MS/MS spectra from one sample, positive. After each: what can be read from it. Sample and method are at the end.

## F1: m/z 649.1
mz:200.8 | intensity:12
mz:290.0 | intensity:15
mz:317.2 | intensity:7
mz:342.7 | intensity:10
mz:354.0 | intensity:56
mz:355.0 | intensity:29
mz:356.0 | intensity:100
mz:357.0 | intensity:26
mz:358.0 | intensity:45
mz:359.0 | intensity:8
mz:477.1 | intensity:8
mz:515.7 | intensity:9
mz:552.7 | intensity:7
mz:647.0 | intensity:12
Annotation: Likely inorganic or metal-containing ion. Estimated probability 0.65. Eluted at 2.9 min.

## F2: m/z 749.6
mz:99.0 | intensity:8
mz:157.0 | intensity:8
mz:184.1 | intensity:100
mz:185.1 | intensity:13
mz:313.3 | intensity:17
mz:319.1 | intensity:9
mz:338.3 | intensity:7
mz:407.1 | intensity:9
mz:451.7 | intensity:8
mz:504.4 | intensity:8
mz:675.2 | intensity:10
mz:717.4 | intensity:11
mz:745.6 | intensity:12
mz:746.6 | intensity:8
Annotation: A weak lead: PC O-33:1, C41H82NO7P, [M+NH4]+. Estimated probability 0.60. Eluted at 6.9 min.

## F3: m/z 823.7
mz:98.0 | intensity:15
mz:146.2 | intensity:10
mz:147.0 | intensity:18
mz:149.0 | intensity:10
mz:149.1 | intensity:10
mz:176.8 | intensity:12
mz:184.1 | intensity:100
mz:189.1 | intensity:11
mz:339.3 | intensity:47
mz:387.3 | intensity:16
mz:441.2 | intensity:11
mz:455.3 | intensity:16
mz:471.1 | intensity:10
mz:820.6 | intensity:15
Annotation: Tentative composition C48H92N2O6P+. Estimated probability 0.61. Eluted at 9.0 min.
Candidates for C48H88NO6P [M+NH4]+, with the chance of each: CC(=CCCC(C)=CCOCC(COP(=O)([O-])OCC[N+](C)(C)C)OCC=C(C)CCC=C(C)CCC=C(C)CCCC(C)C)CCC=C(C)CCCC(C)C 0.05; not listed 0.95

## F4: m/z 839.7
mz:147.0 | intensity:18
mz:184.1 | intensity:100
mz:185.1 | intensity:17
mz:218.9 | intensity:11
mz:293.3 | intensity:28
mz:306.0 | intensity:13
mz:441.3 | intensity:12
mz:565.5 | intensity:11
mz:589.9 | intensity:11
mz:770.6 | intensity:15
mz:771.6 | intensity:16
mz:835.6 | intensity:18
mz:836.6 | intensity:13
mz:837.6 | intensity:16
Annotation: A weak lead: PC O-40:5, C48H88NO7P, [M+NH4]+. Estimated probability 0.58. Eluted at 9.4 min.

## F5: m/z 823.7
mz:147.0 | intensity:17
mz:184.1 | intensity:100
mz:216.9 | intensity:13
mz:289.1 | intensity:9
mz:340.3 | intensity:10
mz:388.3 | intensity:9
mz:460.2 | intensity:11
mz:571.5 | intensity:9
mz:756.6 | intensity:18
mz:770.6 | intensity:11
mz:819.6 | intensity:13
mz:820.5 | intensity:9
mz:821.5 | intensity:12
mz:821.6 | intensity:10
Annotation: Tentative composition C48H92N2O6P+. Estimated probability 0.58. Eluted at 10.5 min.

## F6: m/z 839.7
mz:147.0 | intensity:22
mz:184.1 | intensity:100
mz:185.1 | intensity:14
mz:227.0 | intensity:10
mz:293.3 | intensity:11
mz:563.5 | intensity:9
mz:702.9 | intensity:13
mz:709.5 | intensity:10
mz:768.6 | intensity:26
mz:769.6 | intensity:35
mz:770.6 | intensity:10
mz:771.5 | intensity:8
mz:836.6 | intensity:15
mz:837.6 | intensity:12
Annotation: A weak lead: PC O-40:5, C48H88NO7P, [M+NH4]+. Estimated probability 0.58. Eluted at 10.8 min.

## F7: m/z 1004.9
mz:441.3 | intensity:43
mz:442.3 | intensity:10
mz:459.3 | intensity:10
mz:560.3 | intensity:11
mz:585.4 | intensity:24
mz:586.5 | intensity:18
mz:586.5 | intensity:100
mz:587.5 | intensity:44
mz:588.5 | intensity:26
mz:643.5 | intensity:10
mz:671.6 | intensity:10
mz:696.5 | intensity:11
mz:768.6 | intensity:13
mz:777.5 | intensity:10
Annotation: Tentative composition C65H114NO6+. Estimated probability 0.59. Eluted at 10.8 min.

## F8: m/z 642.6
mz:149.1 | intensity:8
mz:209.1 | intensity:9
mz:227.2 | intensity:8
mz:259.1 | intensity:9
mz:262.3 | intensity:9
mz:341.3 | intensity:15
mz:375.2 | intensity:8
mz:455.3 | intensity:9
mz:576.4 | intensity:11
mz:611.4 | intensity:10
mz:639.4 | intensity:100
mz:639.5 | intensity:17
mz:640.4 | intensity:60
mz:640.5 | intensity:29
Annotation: Tentative composition C39H80NO5+. Eluted at 12.0 min.

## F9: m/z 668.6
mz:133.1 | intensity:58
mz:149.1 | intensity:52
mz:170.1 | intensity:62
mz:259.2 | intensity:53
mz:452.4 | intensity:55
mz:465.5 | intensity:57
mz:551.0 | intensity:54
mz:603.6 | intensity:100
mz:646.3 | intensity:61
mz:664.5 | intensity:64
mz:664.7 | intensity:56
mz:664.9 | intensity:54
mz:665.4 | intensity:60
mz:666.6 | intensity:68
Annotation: Tentative composition C41H82NO5+. Eluted at 12.2 min.

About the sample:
Study organism: Homo sapiens
Instrument: maXis
Preparation in this study: Samples extracted with ethyl acetate or methanol; analysed by LC-MS/MS on a maXis qTOF instrument.
Clinical group: cystic fibrosis
Extract: methanol
Study: Lung cysticFibrosis tandemMS
